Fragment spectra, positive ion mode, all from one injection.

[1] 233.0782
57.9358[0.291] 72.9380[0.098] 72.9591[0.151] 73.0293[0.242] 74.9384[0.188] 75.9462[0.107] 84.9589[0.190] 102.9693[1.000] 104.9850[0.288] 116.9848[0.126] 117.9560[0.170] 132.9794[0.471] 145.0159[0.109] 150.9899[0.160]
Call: Ion formula probably C11H14NaO4+. The call may need more than this one scan. Some main peaks are unassigned, so the spectrum may be mixed. tR 976 s.

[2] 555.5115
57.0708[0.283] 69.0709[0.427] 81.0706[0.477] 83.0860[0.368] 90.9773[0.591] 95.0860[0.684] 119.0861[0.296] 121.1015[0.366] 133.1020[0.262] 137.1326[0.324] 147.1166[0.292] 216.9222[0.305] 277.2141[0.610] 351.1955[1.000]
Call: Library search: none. No formula scored well. Fragments with one fitting formula: 133.1020 C10H13+, 121.1015 C9H13+, 119.0861 C9H11+, 95.0860 C7H11+, 83.0860 C6H11+, 81.0706 C6H9+, 69.0709 C5H9+. tR 938 s.

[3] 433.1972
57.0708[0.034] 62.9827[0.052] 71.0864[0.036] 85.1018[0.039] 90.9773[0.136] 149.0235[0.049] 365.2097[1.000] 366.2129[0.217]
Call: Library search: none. Ranked ion formulas (unconfirmed): C22H29N2O7+ (47% of fragment height). tR 978 s.

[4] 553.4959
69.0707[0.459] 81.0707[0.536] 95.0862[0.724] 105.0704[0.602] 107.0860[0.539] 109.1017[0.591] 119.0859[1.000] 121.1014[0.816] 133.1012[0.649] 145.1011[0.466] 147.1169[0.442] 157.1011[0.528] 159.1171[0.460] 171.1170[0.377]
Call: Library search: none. Ranked ion formulas (unconfirmed): C38H65O2+ (55% of fragment height). Fragments with one fitting formula: 121.1014 C9H13+, 119.0859 C9H11+, 109.1017 C8H13+, 107.0860 C8H11+, 105.0704 C8H9+, 95.0862 C7H11+, 81.0707 C6H9+, 69.0707 C5H9+. tR 905 s.

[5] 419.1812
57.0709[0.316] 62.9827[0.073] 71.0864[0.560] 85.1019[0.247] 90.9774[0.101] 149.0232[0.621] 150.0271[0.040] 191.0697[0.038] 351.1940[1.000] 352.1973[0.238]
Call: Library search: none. No formula scored well. Fragments with one fitting formula: 85.1019 C6H13+, 71.0864 C5H11+. tR 918 s.

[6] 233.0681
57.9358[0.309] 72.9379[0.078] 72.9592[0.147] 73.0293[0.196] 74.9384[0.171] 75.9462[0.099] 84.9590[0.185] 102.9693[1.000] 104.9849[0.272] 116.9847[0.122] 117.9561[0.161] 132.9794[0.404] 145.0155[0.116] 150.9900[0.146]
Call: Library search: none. No formula scored well. Fragments with one fitting formula: 73.0293 C3H5O2+. tR 937 s.

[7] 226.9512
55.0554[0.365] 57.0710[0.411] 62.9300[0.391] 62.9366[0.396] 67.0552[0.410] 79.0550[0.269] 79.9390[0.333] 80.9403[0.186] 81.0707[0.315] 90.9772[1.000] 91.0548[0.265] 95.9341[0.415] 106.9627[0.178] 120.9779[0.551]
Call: Reads as inorganic or metal-containing ion. tR 954 s.

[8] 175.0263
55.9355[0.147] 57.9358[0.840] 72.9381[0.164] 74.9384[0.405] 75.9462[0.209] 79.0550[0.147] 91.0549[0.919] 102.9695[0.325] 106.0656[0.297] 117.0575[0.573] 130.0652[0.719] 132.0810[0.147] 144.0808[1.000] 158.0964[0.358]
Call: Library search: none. No formula scored well. tR 980 s.

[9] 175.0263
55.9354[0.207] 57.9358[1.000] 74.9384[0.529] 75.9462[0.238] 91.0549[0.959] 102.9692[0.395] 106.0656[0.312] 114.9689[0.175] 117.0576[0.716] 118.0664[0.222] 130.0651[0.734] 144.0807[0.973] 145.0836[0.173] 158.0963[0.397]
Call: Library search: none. No formula scored well. tR 927 s.

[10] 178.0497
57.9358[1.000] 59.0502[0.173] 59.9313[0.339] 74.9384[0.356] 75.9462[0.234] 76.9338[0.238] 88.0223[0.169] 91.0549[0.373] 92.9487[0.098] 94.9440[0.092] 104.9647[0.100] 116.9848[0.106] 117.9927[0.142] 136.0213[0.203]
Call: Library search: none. No formula scored well. Fragments with one fitting formula: 91.0549 C7H7+. Possible markers: 91.0549 (benzyl or tropylium). tR 968 s.

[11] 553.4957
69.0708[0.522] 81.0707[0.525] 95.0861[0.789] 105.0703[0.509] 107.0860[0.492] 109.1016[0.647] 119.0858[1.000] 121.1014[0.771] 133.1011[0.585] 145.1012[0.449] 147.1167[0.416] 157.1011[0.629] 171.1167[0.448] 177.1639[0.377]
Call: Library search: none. Ranked ion formulas (unconfirmed): C38H65O2+ (54% of fragment height). Fragments with one fitting formula: 121.1014 C9H13+, 119.0858 C9H11+, 109.1016 C8H13+, 107.0860 C8H11+, 105.0703 C8H9+, 95.0861 C7H11+, 81.0707 C6H9+, 69.0708 C5H9+. tR 916 s.

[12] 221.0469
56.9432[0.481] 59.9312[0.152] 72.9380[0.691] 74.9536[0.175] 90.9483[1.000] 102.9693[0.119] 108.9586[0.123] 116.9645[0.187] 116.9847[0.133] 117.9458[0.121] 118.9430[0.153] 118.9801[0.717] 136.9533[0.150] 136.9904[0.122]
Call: Reads as inorganic or metal-containing ion. tR 942 s.

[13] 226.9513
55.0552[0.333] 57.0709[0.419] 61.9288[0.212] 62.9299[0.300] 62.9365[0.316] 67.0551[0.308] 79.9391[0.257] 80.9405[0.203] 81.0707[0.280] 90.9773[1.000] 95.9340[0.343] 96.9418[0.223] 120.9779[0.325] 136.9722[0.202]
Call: Reads as inorganic or metal-containing ion. tR 973 s.

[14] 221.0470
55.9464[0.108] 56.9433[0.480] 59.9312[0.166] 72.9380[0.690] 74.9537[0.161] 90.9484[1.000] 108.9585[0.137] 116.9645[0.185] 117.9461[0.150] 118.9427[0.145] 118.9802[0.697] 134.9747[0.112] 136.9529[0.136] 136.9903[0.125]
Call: Reads as inorganic or metal-containing ion. tR 971 s.

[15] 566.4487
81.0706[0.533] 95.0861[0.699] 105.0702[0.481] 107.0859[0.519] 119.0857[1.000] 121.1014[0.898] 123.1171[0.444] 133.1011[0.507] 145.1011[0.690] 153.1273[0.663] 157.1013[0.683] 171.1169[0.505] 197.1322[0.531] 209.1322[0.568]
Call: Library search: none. No formula scored well. Fragments with one fitting formula: 123.1171 C9H15+, 121.1014 C9H13+, 119.0857 C9H11+, 107.0859 C8H11+, 105.0702 C8H9+, 95.0861 C7H11+, 81.0706 C6H9+. tR 920 s.

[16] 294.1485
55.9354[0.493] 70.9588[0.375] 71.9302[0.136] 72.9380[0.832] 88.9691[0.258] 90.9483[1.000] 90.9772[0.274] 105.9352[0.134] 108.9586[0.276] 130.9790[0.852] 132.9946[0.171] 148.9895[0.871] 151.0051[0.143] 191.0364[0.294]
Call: Likely iron adduct ion: FeC13H29NONa+. tR 967 s.

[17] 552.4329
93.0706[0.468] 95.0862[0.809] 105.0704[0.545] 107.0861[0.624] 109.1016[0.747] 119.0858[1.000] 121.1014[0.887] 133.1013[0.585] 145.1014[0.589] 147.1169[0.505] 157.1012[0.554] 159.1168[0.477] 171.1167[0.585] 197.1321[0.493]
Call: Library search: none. No formula scored well. Fragments with one fitting formula: 145.1014 C11H13+, 133.1013 C10H13+, 121.1014 C9H13+, 119.0858 C9H11+, 109.1016 C8H13+, 107.0861 C8H11+, 105.0704 C8H9+, 95.0862 C7H11+, 93.0706 C7H9+. tR 905 s.

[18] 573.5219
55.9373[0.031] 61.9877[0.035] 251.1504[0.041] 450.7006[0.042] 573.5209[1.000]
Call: Reads as inorganic or metal-containing ion. tR 889 s.

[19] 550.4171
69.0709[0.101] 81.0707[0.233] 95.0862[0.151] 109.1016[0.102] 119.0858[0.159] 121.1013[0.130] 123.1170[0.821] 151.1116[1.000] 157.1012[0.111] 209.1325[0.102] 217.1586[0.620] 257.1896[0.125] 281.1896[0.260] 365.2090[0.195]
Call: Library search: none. No formula scored well. Fragments with one fitting formula: 123.1170 C9H15+, 121.1013 C9H13+, 119.0858 C9H11+, 109.1016 C8H13+, 95.0862 C7H11+, 81.0707 C6H9+, 69.0709 C5H9+. tR 976 s.

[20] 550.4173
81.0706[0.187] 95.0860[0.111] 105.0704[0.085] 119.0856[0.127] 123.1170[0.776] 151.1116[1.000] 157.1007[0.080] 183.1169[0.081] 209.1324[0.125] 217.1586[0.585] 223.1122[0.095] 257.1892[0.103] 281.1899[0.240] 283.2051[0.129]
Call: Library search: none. No formula scored well. Fragments with one fitting formula: 123.1170 C9H15+, 119.0856 C9H11+, 105.0704 C8H9+, 95.0860 C7H11+, 81.0706 C6H9+. tR 966 s.

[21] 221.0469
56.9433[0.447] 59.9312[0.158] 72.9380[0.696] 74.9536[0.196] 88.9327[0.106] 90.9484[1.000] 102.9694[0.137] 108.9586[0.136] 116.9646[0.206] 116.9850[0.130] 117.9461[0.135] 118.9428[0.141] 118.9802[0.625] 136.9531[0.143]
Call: Reads as inorganic or metal-containing ion. tR 932 s.

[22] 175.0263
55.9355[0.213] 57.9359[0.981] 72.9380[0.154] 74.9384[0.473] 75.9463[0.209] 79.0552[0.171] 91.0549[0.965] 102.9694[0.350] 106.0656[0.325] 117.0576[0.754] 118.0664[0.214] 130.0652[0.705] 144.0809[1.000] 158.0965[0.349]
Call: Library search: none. No formula scored well. tR 970 s.

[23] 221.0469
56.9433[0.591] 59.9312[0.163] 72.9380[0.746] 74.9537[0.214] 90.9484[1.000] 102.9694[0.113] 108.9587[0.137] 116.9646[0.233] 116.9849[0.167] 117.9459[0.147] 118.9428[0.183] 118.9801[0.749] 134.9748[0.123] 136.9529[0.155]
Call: Reads as inorganic or metal-containing ion. tR 952 s.

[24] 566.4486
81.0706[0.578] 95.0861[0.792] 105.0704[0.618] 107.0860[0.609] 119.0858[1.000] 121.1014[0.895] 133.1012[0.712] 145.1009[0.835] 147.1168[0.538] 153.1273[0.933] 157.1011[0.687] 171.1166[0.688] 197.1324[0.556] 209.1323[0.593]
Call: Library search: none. No formula scored well. Fragments with one fitting formula: 121.1014 C9H13+, 119.0858 C9H11+, 107.0860 C8H11+, 105.0704 C8H9+, 95.0861 C7H11+, 81.0706 C6H9+. tR 910 s.

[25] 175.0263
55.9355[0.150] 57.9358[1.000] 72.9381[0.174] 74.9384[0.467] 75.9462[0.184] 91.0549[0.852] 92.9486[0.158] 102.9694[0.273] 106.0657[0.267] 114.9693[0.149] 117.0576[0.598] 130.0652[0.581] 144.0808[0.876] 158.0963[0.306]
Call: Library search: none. No formula scored well. tR 948 s.

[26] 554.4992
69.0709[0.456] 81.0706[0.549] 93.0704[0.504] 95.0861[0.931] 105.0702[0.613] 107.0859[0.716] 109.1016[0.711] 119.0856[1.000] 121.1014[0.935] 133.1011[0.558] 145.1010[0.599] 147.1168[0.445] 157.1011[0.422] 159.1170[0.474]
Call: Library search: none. No formula scored well. Fragments with one fitting formula: 121.1014 C9H13+, 119.0856 C9H11+, 109.1016 C8H13+, 107.0859 C8H11+, 105.0702 C8H9+, 95.0861 C7H11+, 93.0704 C7H9+, 81.0706 C6H9+, 69.0709 C5H9+. tR 898 s.

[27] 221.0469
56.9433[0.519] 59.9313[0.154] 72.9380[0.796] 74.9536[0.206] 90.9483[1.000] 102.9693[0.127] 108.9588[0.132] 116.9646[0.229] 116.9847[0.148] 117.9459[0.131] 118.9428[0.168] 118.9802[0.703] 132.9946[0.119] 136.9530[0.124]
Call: Reads as inorganic or metal-containing ion. tR 913 s.

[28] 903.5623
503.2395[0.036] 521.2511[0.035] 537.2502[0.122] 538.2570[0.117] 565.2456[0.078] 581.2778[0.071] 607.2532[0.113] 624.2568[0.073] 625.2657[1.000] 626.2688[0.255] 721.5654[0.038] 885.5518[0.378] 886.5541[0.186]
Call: Ion formula probably C55H75N4O7+. Another ion of the same compound would help confirm this. tR 886 s.

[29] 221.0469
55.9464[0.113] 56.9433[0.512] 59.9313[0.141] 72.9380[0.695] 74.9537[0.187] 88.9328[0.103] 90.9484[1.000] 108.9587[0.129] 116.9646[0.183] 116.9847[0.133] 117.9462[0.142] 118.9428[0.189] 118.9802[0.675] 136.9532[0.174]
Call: Reads as inorganic or metal-containing ion. tR 923 s.

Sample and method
Organism or sample type: Desmonostoc muscorum
Mass spectrometer: Q Exactive Focus
Preparation in this study: SPE fractionation with n-hexane, ethyl acetate and methanol; analysed on a Q Exactive Focus.
Study design: Solid-phase extraction fractions of increasing polarity (n-hexane, ethyl acetate, methanol) from the cyanobacterium Desmonostoc muscorum LEGE 12446 were analysed by LC-MS/MS for natural products.
Strain: LEGE 12446
Method: Q Exactive Focus
Material: cyanobacterial biomass extract
Dataset: Desmonostoc muscorum LEGE 12446
Tags: Cyanobacteria, Natural Products
MassIVE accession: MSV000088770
